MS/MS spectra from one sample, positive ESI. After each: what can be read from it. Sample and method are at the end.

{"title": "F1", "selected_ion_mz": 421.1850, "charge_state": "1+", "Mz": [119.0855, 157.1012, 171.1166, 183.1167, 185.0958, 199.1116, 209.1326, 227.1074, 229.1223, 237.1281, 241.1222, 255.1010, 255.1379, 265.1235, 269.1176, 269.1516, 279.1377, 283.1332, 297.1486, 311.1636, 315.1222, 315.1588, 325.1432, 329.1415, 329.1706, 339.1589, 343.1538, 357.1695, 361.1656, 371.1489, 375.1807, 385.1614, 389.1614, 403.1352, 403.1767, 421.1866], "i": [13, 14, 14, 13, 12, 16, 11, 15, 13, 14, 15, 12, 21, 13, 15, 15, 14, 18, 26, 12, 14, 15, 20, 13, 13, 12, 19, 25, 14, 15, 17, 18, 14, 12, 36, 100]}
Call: Likely formula C22H28O8 ([M+H]+, ion C22H29O8+). RT = 6.5 min.
Fragment ions: 421.1866 C22H29O8+ precursor | 375.1807 C21H27O6+ loss of CH2O2 | 371.1489 C21H23O6+ loss of CH6O2 | 357.1695 C21H25O5+ loss of CH2O2 + H2O | 343.1538 C20H23O5+ loss of C2H6O3 | 339.1589 C21H23O4+ loss of CH6O4 | 325.1432 C20H21O4+ loss of C2H8O4 | 315.1588 C19H23O4+ | 315.1222 C18H19O5+ | 311.1636 C20H23O3+ | 297.1486 C19H21O3+ | 283.1332 C18H19O3+ | 279.1377 C19H19O2+ | 269.1176 C17H17O3+ | 255.1379 C17H19O2+ | 255.1010 C16H15O3+ | 241.1222 C16H17O2+ | 237.1281 C17H17O+ | 229.1223 C15H17O2+ | 227.1074 C15H15O2+ | 209.1326 C16H17+ | 199.1116 C14H15O+ | 185.0958 C13H13O+ | 183.1167 C14H15+ | 171.1166 C13H15+ | 157.1012 C12H13+ | 119.0855 C9H11+

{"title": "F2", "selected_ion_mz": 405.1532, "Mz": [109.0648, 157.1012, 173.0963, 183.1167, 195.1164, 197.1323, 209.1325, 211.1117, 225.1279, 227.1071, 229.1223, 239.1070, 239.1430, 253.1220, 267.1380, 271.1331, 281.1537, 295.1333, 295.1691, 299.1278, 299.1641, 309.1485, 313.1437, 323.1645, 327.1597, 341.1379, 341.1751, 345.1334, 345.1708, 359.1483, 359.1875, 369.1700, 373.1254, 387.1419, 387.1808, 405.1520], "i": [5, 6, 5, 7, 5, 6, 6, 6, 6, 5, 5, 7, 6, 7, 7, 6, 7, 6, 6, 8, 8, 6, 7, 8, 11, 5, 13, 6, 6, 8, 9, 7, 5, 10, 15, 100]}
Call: Best ion formula, uncertain: C21H25O8+. Another ion of the same compound would help confirm this. RT = 6.5 min.
Fragment ions: 405.1520 C21H25O8+ precursor | 359.1483 C20H23O6+ loss of CH2O2 | 345.1334 C19H21O6+ loss of C2H4O2 | 341.1379 C20H21O5+ loss of CH2O2 + H2O | 327.1597 C20H23O4+ loss of CH2O4 | 313.1437 C19H21O4+ loss of C2H4O4 | 309.1485 C20H21O3+ loss of CH4O5 | 299.1641 C19H23O3+ | 299.1278 C18H19O4+ | 295.1333 C19H19O3+ | 281.1537 C19H21O2+ | 271.1331 C17H19O3+ | 267.1380 C18H19O2+ | 253.1220 C17H17O2+ | 239.1430 C17H19O+ | 239.1070 C16H15O2+ | 229.1223 C15H17O2+ | 227.1071 C15H15O2+ | 225.1279 C16H17O+ | 211.1117 C15H15O+ | 209.1325 C16H17+ | 197.1323 C15H17+ | 195.1164 C15H15+ | 183.1167 C14H15+ | 173.0963 C12H13O+ | 157.1012 C12H13+ | 109.0648 C7H9O+

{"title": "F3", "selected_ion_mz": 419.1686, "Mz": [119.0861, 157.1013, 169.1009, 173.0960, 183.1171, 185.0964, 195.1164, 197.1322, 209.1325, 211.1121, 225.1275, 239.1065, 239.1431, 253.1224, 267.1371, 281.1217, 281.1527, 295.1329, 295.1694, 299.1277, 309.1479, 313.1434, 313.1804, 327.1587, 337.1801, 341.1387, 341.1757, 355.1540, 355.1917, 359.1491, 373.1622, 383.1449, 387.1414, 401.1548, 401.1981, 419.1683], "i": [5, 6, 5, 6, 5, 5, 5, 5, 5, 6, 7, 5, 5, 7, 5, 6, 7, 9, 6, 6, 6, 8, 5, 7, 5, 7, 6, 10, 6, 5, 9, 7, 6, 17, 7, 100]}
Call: Reads as metal adduct ion. RT = 6.5 min

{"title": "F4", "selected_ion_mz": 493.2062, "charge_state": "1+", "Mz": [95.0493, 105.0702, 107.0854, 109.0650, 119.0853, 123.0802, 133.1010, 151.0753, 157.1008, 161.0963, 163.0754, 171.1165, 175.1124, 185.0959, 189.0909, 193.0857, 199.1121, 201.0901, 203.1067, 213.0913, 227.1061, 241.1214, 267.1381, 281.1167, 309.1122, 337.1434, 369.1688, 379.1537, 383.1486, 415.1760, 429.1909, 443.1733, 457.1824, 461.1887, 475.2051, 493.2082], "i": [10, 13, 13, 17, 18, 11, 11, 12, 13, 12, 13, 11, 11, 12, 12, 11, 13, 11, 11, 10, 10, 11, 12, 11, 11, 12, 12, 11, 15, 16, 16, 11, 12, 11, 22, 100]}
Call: Best ion formula, uncertain: C25H33O10+. RT = 6.6 min.
Fragment ions: 493.2082 C25H33O10+ precursor | 429.1909 C24H29O7+ loss of CH2O2 + H2O | 415.1760 C23H27O7+ loss of C2H6O3 | 383.1486 C22H23O6+ | 379.1537 C23H23O5+ | 369.1688 C22H25O5+ | 281.1167 C18H17O3+ | 267.1381 C18H19O2+ | 241.1214 C16H17O2+ | 227.1061 C15H15O2+ | 213.0913 C14H13O2+ | 203.1067 C13H15O2+ | 201.0901 C13H13O2+ | 199.1121 C14H15O+ | 193.0857 C11H13O3+ | 189.0909 C12H13O2+ | 185.0959 C13H13O+ | 175.1124 C12H15O+ | 171.1165 C13H15+ | 163.0754 C10H11O2+ | 161.0963 C11H13O+ | 157.1008 C12H13+ | 151.0753 C9H11O2+ | 133.1010 C10H13+ | 123.0802 C8H11O+ | 119.0853 C9H11+ | 109.0650 C7H9O+ | 107.0854 C8H11+ | 105.0702 C8H9+ | 95.0493 C6H7O+

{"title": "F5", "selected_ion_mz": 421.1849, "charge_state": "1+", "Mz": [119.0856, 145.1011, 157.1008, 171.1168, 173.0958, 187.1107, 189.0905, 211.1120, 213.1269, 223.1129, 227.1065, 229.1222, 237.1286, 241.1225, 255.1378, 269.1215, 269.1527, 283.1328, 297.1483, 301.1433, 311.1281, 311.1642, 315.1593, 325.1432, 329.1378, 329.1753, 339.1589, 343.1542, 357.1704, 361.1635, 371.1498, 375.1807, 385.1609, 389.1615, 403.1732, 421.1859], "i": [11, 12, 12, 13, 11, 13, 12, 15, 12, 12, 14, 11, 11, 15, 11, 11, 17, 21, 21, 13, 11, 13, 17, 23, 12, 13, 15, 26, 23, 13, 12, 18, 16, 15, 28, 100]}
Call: Likely formula C22H28O8 ([M+H]+, ion C22H29O8+). RT = 6.6 min.
Fragment ions: 421.1859 C22H29O8+ precursor | 375.1807 C21H27O6+ loss of CH2O2 | 371.1498 C21H23O6+ loss of CH6O2 | 357.1704 C21H25O5+ loss of CH2O2 + H2O | 343.1542 C20H23O5+ loss of C2H6O3 | 339.1589 C21H23O4+ loss of CH6O4 | 329.1753 C20H25O4+ loss of C2H4O4 | 329.1378 C19H21O5+ loss of C3H8O3 | 325.1432 C20H21O4+ loss of C2H8O4 | 315.1593 C19H23O4+ | 311.1642 C20H23O3+ | 311.1281 C19H19O4+ | 301.1433 C18H21O4+ | 297.1483 C19H21O3+ | 283.1328 C18H19O3+ | 269.1527 C18H21O2+ | 255.1378 C17H19O2+ | 241.1225 C16H17O2+ | 229.1222 C15H17O2+ | 227.1065 C15H15O2+ | 213.1269 C15H17O+ | 211.1120 C15H15O+ | 189.0905 C12H13O2+ | 173.0958 C12H13O+ | 171.1168 C13H15+ | 157.1008 C12H13+ | 145.1011 C11H13+ | 119.0856 C9H11+

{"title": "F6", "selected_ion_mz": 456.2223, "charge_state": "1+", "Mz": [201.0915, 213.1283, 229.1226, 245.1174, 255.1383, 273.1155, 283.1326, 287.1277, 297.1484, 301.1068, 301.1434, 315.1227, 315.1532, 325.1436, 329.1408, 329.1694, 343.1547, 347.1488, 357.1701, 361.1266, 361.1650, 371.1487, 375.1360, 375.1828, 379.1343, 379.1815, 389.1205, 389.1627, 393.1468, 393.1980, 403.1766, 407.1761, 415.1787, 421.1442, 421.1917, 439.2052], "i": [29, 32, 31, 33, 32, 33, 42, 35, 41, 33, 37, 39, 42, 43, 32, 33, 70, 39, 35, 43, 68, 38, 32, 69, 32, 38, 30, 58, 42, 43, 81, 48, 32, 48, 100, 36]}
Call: Composition C22H34NO9+; not identified further. A better scan would help confirm this. RT = 6.6 min

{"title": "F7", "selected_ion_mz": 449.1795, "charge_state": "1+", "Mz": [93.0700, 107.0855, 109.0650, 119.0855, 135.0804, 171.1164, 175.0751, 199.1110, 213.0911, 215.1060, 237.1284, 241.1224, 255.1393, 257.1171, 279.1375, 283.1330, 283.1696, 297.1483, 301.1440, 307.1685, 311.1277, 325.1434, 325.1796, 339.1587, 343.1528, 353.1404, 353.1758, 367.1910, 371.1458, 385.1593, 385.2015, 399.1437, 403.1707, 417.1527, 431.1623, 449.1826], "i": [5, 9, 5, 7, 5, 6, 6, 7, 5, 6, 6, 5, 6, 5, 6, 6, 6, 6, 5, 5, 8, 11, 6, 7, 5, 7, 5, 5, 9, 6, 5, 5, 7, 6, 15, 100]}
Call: Best ion formula, uncertain: C23H29O9+. A better scan would help confirm this. RT = 6.6 min.
Fragment ions: 449.1826 C23H29O9+ precursor | 399.1437 C22H23O7+ loss of CH6O2 | 339.1587 C21H23O4+ | 325.1796 C21H25O3+ | 325.1434 C20H21O4+ | 311.1277 C19H19O4+ | 307.1685 C21H23O2+ | 301.1440 C18H21O4+ | 297.1483 C19H21O3+ | 283.1696 C19H23O2+ | 283.1330 C18H19O3+ | 279.1375 C19H19O2+ | 257.1171 C16H17O3+ | 241.1224 C16H17O2+ | 237.1284 C17H17O+ | 215.1060 C14H15O2+ | 213.0911 C14H13O2+ | 199.1110 C14H15O+ | 175.0751 C11H11O2+ | 171.1164 C13H15+ | 135.0804 C9H11O+ | 119.0855 C9H11+ | 109.0650 C7H9O+ | 107.0855 C8H11+ | 93.0700 C7H9+

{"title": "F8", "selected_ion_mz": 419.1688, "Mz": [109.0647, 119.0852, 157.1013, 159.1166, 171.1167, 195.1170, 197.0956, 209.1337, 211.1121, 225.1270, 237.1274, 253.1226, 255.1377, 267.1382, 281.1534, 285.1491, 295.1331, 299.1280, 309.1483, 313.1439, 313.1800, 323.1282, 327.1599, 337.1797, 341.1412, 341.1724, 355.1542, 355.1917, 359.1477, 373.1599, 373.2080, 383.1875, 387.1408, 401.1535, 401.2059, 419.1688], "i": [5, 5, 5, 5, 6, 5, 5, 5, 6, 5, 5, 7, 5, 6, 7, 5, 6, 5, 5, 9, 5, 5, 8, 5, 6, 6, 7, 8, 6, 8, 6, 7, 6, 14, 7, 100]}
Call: Composition C22H27O8+; not identified further. A better scan would help confirm this. RT = 6.7 min.
Fragment ions: 419.1688 C22H27O8+ precursor | 355.1542 C21H23O5+ loss of CH2O2 + H2O | 327.1599 C20H23O4+ loss of C2H4O4 | 323.1282 C20H19O4+ loss of C2H8O4 | 313.1800 C20H25O3+ | 313.1439 C19H21O4+ | 309.1483 C20H21O3+ | 299.1280 C18H19O4+ | 295.1331 C19H19O3+ | 285.1491 C18H21O3+ | 281.1534 C19H21O2+ | 267.1382 C18H19O2+ | 255.1377 C17H19O2+ | 253.1226 C17H17O2+ | 237.1274 C17H17O+ | 225.1270 C16H17O+ | 211.1121 C15H15O+ | 197.0956 C14H13O+ | 195.1170 C15H15+ | 171.1167 C13H15+ | 159.1166 C12H15+ | 157.1013 C12H13+ | 119.0852 C9H11+ | 109.0647 C7H9O+

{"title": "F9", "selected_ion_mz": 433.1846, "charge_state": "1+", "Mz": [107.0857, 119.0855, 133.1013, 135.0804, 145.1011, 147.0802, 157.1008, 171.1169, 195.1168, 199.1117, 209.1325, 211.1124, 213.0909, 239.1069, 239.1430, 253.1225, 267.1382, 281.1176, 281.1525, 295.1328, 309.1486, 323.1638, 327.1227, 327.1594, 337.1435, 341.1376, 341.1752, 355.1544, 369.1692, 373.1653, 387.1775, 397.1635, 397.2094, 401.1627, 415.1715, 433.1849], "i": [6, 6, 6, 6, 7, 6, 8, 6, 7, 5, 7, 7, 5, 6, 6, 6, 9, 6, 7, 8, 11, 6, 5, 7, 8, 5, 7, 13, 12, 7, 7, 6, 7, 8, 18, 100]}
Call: Composition C23H29O8+; not identified further. A better scan would help confirm this. RT = 6.7 min.
Fragment ions: 433.1849 C23H29O8+ precursor | 397.1635 C23H25O6+ loss of 2 H2O | 373.1653 C21H25O6+ loss of C2H4O2 | 369.1692 C22H25O5+ loss of CH2O2 + H2O | 355.1544 C21H23O5+ loss of C2H6O3 | 341.1752 C21H25O4+ loss of C2H4O4 | 341.1376 C20H21O5+ loss of C3H8O3 | 337.1435 C21H21O4+ loss of C2H8O4 | 327.1594 C20H23O4+ | 327.1227 C19H19O5+ | 323.1638 C21H23O3+ | 309.1486 C20H21O3+ | 295.1328 C19H19O3+ | 281.1176 C18H17O3+ | 267.1382 C18H19O2+ | 253.1225 C17H17O2+ | 239.1430 C17H19O+ | 239.1069 C16H15O2+ | 213.0909 C14H13O2+ | 211.1124 C15H15O+ | 209.1325 C16H17+ | 199.1117 C14H15O+ | 195.1168 C15H15+ | 171.1169 C13H15+ | 157.1008 C12H13+ | 147.0802 C10H11O+ | 145.1011 C11H13+ | 135.0804 C9H11O+ | 133.1013 C10H13+ | 119.0855 C9H11+ | 107.0857 C8H11+

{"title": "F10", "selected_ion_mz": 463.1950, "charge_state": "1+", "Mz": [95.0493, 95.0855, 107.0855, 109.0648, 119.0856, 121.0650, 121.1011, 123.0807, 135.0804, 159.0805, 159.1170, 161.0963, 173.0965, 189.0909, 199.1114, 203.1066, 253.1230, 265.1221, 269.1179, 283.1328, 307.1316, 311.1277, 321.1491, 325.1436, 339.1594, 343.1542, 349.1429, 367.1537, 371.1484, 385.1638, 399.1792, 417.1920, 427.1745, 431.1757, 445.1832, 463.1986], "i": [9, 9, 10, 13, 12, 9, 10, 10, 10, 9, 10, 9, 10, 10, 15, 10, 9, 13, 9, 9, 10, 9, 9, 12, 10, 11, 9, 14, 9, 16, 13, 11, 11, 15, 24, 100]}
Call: Best ion formula, uncertain: C24H31O9+. A better scan would help confirm this. RT = 6.7 min.
Fragment ions: 463.1986 C24H31O9+ precursor | 427.1745 C24H27O7+ loss of 2 H2O | 417.1920 C23H29O7+ loss of CH2O2 | 399.1792 C23H27O6+ loss of CH2O2 + H2O | 385.1638 C22H25O6+ loss of C2H6O3 | 371.1484 C21H23O6+ loss of C3H8O3 | 367.1537 C22H23O5+ loss of C2H8O4 | 349.1429 C22H21O4+ | 343.1542 C20H23O5+ | 339.1594 C21H23O4+ | 325.1436 C20H21O4+ | 321.1491 C21H21O3+ | 311.1277 C19H19O4+ | 283.1328 C18H19O3+ | 269.1179 C17H17O3+ | 265.1221 C18H17O2+ | 253.1230 C17H17O2+ | 203.1066 C13H15O2+ | 199.1114 C14H15O+ | 189.0909 C12H13O2+ | 173.0965 C12H13O+ | 161.0963 C11H13O+ | 159.1170 C12H15+ | 159.0805 C11H11O+ | 135.0804 C9H11O+ | 123.0807 C8H11O+ | 121.1011 C9H13+ | 121.0650 C8H9O+ | 119.0856 C9H11+ | 109.0648 C7H9O+ | 107.0855 C8H11+ | 95.0855 C7H11+ | 95.0493 C6H7O+

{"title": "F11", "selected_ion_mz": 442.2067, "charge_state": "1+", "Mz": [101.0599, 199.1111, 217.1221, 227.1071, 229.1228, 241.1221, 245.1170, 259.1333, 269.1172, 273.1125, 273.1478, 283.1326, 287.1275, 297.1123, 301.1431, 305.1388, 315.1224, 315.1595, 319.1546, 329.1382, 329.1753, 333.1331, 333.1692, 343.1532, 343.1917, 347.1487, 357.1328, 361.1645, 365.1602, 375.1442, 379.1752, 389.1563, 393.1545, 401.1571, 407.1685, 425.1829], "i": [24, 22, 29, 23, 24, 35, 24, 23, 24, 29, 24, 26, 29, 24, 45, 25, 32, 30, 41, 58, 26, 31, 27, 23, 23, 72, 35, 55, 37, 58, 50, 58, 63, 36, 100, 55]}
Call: Likely formula C21H28O9 ([M+NH4]+, ion C21H32NO9+). RT = 6.7 min.
Fragment ions: 393.1545 C20H25O8+ loss of CH7NO | 379.1752 C20H27O7+ loss of CH5NO2 | 375.1442 C20H23O7+ loss of CH9NO2 | 365.1602 C19H25O7+ loss of C2H7NO2 | 361.1645 C20H25O6+ loss of CH7NO3 | 357.1328 C20H21O6+ loss of CH11NO3 | 347.1487 C19H23O6+ loss of C2H9NO3 | 343.1532 C20H23O5+ loss of CH9NO4 | 333.1692 C19H25O5+ | 333.1331 C18H21O6+ | 329.1753 C20H25O4+ | 329.1382 C19H21O5+ | 319.1546 C18H23O5+ | 315.1595 C19H23O4+ | 315.1224 C18H19O5+ | 305.1388 C17H21O5+ | 301.1431 C18H21O4+ | 297.1123 C18H17O4+ | 283.1326 C18H19O3+ | 273.1478 C17H21O3+ | 259.1333 C16H19O3+ | 245.1170 C15H17O3+ | 241.1221 C16H17O2+ | 229.1228 C15H17O2+ | 227.1071 C15H15O2+ | 217.1221 C14H17O2+ | 199.1111 C14H15O+ | 101.0599 C5H9O2+

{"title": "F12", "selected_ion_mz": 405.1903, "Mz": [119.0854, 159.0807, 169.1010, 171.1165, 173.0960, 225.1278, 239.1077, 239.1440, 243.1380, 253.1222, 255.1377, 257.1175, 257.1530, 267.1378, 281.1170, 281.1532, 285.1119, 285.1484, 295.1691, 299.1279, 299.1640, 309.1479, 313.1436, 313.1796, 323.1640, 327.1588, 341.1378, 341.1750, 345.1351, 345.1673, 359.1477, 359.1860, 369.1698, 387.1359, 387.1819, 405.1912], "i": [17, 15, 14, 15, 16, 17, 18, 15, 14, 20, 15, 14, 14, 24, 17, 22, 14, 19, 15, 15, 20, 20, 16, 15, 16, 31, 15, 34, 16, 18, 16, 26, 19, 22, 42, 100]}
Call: Likely formula C22H28O7 ([M+H]+, ion C22H29O7+). RT = 6.7 min.
Fragment ions: 405.1912 C22H29O7+ precursor | 369.1698 C22H25O5+ loss of 2 H2O | 359.1860 C21H27O5+ loss of CH2O2 | 341.1750 C21H25O4+ loss of CH2O2 + H2O | 341.1378 C20H21O5+ loss of C2H8O2 | 327.1588 C20H23O4+ loss of C2H6O3 | 323.1640 C21H23O3+ loss of CH6O4 | 313.1796 C20H25O3+ loss of C2H4O4 | 313.1436 C19H21O4+ loss of C3H8O3 | 309.1479 C20H21O3+ loss of C2H8O4 | 299.1640 C19H23O3+ | 299.1279 C18H19O4+ | 295.1691 C20H23O2+ | 285.1484 C18H21O3+ | 285.1119 C17H17O4+ | 281.1532 C19H21O2+ | 267.1378 C18H19O2+ | 257.1530 C17H21O2+ | 257.1175 C16H17O3+ | 255.1377 C17H19O2+ | 253.1222 C17H17O2+ | 243.1380 C16H19O2+ | 225.1278 C16H17O+ | 173.0960 C12H13O+ | 171.1165 C13H15+ | 169.1010 C13H13+ | 159.0807 C11H11O+ | 119.0854 C9H11+

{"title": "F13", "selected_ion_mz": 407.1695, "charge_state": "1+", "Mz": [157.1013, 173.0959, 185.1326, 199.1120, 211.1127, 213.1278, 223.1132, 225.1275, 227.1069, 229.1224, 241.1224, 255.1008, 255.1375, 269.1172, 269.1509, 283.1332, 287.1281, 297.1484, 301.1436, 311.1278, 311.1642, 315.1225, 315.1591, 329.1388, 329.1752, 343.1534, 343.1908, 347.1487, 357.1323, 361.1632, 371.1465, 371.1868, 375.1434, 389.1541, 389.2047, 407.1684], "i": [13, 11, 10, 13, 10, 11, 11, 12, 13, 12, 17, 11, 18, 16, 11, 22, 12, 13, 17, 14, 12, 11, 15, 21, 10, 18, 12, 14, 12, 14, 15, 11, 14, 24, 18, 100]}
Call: Likely formula C21H26O8 ([M+H]+, ion C21H27O8+). RT = 6.7 min.
Fragment ions: 407.1684 C21H27O8+ precursor | 375.1434 C20H23O7+ loss of CH4O | 357.1323 C20H21O6+ loss of CH6O2 | 347.1487 C19H23O6+ loss of C2H4O2 | 343.1534 C20H23O5+ loss of CH2O2 + H2O | 329.1752 C20H25O4+ loss of CH2O4 | 329.1388 C19H21O5+ loss of C2H6O3 | 315.1591 C19H23O4+ loss of C2H4O4 | 315.1225 C18H19O5+ loss of C3H8O3 | 311.1642 C20H23O3+ loss of CH4O5 | 311.1278 C19H19O4+ loss of C2H8O4 | 301.1436 C18H21O4+ | 297.1484 C19H21O3+ | 287.1281 C17H19O4+ | 283.1332 C18H19O3+ | 269.1172 C17H17O3+ | 255.1375 C17H19O2+ | 255.1008 C16H15O3+ | 241.1224 C16H17O2+ | 229.1224 C15H17O2+ | 227.1069 C15H15O2+ | 225.1275 C16H17O+ | 213.1278 C15H17O+ | 211.1127 C15H15O+ | 199.1120 C14H15O+ | 185.1326 C14H17+ | 173.0959 C12H13O+ | 157.1013 C12H13+

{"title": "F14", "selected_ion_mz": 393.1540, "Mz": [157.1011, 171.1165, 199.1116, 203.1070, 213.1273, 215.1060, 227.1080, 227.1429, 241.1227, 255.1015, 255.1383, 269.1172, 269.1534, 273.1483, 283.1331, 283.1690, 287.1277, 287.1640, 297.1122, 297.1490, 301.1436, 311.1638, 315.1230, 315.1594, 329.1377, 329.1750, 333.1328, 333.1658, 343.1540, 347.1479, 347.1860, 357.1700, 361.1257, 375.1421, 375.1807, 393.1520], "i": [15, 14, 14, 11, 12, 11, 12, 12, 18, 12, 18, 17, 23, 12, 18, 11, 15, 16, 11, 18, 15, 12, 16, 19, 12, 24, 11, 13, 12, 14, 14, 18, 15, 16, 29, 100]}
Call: Likely formula C20H24O8 ([M+H]+, ion C20H25O8+). RT = 6.8 min.
Fragment ions: 393.1520 C20H25O8+ precursor | 347.1479 C19H23O6+ loss of CH2O2 | 333.1328 C18H21O6+ loss of C2H4O2 | 329.1377 C19H21O5+ loss of CH2O2 + H2O | 315.1594 C19H23O4+ loss of CH2O4 | 315.1230 C18H19O5+ loss of C2H6O3 | 301.1436 C18H21O4+ loss of C2H4O4 | 297.1490 C19H21O3+ loss of CH4O5 | 297.1122 C18H17O4+ loss of C2H8O4 | 287.1640 C18H23O3+ | 287.1277 C17H19O4+ | 283.1331 C18H19O3+ | 273.1483 C17H21O3+ | 269.1534 C18H21O2+ | 269.1172 C17H17O3+ | 255.1383 C17H19O2+ | 255.1015 C16H15O3+ | 241.1227 C16H17O2+ | 227.1429 C16H19O+ | 215.1060 C14H15O2+ | 213.1273 C15H17O+ | 203.1070 C13H15O2+ | 199.1116 C14H15O+ | 171.1165 C13H15+ | 157.1011 C12H13+

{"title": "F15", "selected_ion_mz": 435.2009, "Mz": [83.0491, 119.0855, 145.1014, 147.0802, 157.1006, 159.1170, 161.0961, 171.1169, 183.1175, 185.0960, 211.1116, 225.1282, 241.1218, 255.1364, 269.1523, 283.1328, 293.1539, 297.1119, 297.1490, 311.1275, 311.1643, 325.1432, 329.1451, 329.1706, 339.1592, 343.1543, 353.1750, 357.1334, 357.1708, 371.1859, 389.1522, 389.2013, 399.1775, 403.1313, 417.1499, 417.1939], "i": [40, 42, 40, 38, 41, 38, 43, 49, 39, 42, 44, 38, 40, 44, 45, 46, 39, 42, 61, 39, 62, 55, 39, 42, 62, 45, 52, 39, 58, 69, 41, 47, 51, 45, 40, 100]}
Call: Best ion formula, uncertain: C23H31O8+. RT = 6.8 min.
Fragment ions: 371.1859 C22H27O5+ loss of CH2O2 + H2O | 357.1334 C20H21O6+ loss of C3H10O2 | 353.1750 C22H25O4+ loss of CH6O4 | 343.1543 C20H23O5+ loss of C3H8O3 | 339.1592 C21H23O4+ loss of C2H8O4 | 325.1432 C20H21O4+ | 311.1643 C20H23O3+ | 297.1490 C19H21O3+ | 293.1539 C20H21O2+ | 283.1328 C18H19O3+ | 241.1218 C16H17O2+ | 225.1282 C16H17O+ | 211.1116 C15H15O+ | 185.0960 C13H13O+ | 183.1175 C14H15+ | 171.1169 C13H15+ | 161.0961 C11H13O+ | 159.1170 C12H15+ | 157.1006 C12H13+ | 147.0802 C10H11O+ | 145.1014 C11H13+ | 119.0855 C9H11+ | 83.0491 C5H7O+

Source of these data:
Source given for the study: environmental samples
Acquired on: Q Exactive
Material: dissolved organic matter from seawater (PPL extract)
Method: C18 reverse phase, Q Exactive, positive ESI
Extract: solid phase extraction (PPL), methanol
Dataset: Lab ETNP 2017 and 2018
